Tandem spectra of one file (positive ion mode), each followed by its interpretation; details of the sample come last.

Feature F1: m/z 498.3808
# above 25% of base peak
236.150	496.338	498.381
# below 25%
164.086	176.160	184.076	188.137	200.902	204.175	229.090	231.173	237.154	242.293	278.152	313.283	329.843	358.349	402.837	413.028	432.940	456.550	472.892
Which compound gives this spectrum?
Tentative composition C28H52NO6+. A better scan would help confirm this. Eluted at 7.3 min.

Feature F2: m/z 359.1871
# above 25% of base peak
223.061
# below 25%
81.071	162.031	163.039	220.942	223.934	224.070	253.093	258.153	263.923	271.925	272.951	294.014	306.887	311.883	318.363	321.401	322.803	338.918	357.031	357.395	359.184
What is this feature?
Low-mass fragments fit 81.071 C6H9+. Formula candidates: C21H27O5+, score 0.15. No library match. Eluted at 8.4 min.

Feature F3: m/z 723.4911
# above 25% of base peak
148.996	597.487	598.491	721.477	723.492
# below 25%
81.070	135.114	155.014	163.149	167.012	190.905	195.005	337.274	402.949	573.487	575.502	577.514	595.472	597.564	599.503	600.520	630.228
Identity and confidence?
Tentative composition C41H72O8P+. A better scan would help confirm this. Eluted at 12.5 min.

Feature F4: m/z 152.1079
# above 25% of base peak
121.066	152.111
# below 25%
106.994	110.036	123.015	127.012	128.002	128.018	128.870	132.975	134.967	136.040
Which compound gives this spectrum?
Losses from the precursor: CH5N to 121.066. Low-mass fragments fit 121.066 C8H9O+. Formula candidates: C9H14NO+, score 0.13. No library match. Eluted at 0.6 min.

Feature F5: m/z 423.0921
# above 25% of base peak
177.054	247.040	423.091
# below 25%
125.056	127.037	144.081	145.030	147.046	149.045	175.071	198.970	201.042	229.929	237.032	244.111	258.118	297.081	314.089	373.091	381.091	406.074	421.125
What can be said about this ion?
Tentative composition C17H20NaO11+. A better scan would help confirm this. Estimated probability 0.87. Eluted at 1.7 min.
Chance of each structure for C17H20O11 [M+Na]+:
  COc1cc(C=CC(=O)OC(C(=O)O)C(O)C(OC)C(O)C(=O)O)ccc1O 15%
  other 85%
Peaks:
  423.091 = C17H20NaO11+ (precursor)
  198.970 = CH4NaO10+
  149.045 = C5H9O5+
  147.046 = C9H7O2+
  145.030 = C9H5O2+
  127.037 = C4H8NaO3+
  125.056 = C5H10NaO2+

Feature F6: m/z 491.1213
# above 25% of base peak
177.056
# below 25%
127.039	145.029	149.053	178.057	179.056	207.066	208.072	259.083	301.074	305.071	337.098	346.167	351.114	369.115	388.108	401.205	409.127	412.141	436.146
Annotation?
Ion C23H23O12+, likely [M+H]+ of C23H22O12; structure open. Likely class: Cinnamic acids and derivatives. Estimated probability 0.82. Eluted at 2.8 min.
Peaks:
  207.066 = C11H11O4+
  177.056 = C10H9O3+
  145.029 = C9H5O2+

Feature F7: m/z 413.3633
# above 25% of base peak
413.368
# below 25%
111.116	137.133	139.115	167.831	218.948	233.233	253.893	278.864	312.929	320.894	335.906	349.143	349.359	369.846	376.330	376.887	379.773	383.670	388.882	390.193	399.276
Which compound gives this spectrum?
Low-mass fragments fit 137.133 C10H17+, 111.116 C8H15+. No formula scored well. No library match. Eluted at 9.3 min.

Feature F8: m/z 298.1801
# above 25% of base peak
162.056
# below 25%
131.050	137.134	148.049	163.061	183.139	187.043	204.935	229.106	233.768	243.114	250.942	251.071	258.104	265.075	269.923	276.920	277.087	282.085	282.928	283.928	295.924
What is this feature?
Ion C19H24NO2+, likely [M+H]+ of C19H23NO2; structure open. Estimated probability 0.76. Eluted at 7.3 min.
Peaks:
  183.139 = C11H19O2+
  162.056 = C9H8NO2+
  137.134 = C10H17+
  131.050 = C9H7O+

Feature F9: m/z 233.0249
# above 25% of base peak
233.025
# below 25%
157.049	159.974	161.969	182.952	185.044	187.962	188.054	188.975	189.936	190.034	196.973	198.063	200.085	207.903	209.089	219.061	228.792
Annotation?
Tentative composition C9H11Cl2N2O+. Eluted at 4.4 min.

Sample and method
Organism: Citrus sinensis
MS platform: maXis 4G
Preparation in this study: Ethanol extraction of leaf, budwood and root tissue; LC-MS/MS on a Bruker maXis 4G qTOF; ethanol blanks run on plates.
Extract: ethanol
Setting: orchard grove
Strain: Hamlin scion
Disease rating: 3.5
Genotype: rootstock Swingle
Material: Budwood
Study: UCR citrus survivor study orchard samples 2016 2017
